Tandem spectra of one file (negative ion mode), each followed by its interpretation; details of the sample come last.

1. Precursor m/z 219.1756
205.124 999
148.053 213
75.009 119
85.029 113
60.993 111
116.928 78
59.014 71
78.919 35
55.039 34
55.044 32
Best ion formula, uncertain: C15H23O-. Much of the strong signal is not assigned to this ion. Elutes at 6.0 min. CE 40.

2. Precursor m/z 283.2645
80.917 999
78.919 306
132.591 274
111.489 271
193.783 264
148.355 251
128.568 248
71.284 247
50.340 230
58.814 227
Best ion formula, uncertain: C18H35O2-. Much of the strong signal is not assigned to this ion. Elutes at 6.0 min. CE 40.

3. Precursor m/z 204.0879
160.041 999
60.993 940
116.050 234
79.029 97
Best ion formula, uncertain: C8H14NO5-. Elutes at 6.0 min. CE 40.

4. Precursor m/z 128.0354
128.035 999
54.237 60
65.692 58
Ion formula C5H6NO3-; adduct and structure open. This ion alone may not settle the call. Elutes at 6.0 min. CE 40.

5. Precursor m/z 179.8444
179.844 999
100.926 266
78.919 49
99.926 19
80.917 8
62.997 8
Reads as inorganic or metal-containing ion. Estimated probability 0.80. Elutes at 6.0 min. CE 40.

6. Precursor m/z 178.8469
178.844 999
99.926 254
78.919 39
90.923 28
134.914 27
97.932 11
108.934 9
Reads as inorganic or metal-containing ion. Estimated probability 0.80. Elutes at 6.0 min. CE 40.

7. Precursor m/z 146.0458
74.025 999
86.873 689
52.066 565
Ion formula C5H8NO4-; adduct and structure open. Elutes at 6.1 min. CE 40.

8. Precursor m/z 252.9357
78.919 999 Br-
Ion C6H6BrO6-, likely [M-H]- of C6H7BrO6; structure open. Estimated probability 0.77. The spectrum may be mixed. Elutes at 6.1 min. CE 40.
Structure candidates, most likely first: O=C1OC(C(O)(Br)CO)C(O)=C1O as [M-H]- 15%; 2-bromobut-2-enedioic acid, O=C(O)C=C(Br)C(=O)O as [M+CH3COO]- 7%; something else 78%

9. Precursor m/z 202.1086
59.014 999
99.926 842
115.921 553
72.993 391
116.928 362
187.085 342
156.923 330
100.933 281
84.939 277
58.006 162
Ion formula C9H16NO4-; adduct and structure open. Much of the strong signal is not assigned to this ion. Elutes at 6.1 min. CE 40.

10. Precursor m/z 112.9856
68.996 999 CF3- (loss of CO2)
112.985 50 precursor
91.033 37
66.091 37
70.948 31
Tentatively Trifluoroacetic acid, O=C(O)C(F)(F)F (C2HF3O2, [M-H]-). Likely class: Carboxylic acids and derivatives. Estimated probability 0.65. Elutes at 6.1 min. CE 40.
Structure candidates for C2HF3O2 [M-H]-, most likely first: Trifluoroacetic acid, O=C(O)C(F)(F)F 65%; 2,2-difluoro-2-hydroxyacetyl fluoride, O=C(F)C(O)(F)F 7%; 3,3,4-trifluorodioxetane, FC1OOC1(F)F 4%; something else 24%

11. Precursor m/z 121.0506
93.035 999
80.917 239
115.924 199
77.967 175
Best ion formula, uncertain: C4H9O4-. The spectrum may be mixed. Elutes at 6.1 min. CE 40.

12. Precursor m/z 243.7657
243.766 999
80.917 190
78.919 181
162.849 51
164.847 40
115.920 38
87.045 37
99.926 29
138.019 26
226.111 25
Reads as inorganic or metal-containing ion. Estimated probability 0.80. Elutes at 6.1 min. CE 40.

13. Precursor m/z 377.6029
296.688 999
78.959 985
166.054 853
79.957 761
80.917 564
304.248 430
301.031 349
Reads as inorganic or metal-containing ion. Estimated probability 0.65. Elutes at 6.1 min. CE 40.

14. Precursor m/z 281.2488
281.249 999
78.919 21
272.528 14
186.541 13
Best ion formula, uncertain: C18H33O2-. A better scan would help confirm this. Elutes at 6.1 min. CE 40.

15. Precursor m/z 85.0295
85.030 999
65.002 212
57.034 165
Ion formula C4H5O2-; adduct and structure open. This ion alone may not settle the call. Elutes at 6.1 min. CE 40.

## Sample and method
Acquired on: Thermo Q Exactive HF-X Orbitrap
Preparation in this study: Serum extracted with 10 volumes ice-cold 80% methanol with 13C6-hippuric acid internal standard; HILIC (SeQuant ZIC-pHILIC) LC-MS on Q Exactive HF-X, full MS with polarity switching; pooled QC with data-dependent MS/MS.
Run type: pooled QC
Method: negative ion data-dependent MS/MS
This injection: chromatography: HILIC; SeQuant ZIC- pHILIC (150 x 2.1mm,5um); material: Blood (serum)
Dataset: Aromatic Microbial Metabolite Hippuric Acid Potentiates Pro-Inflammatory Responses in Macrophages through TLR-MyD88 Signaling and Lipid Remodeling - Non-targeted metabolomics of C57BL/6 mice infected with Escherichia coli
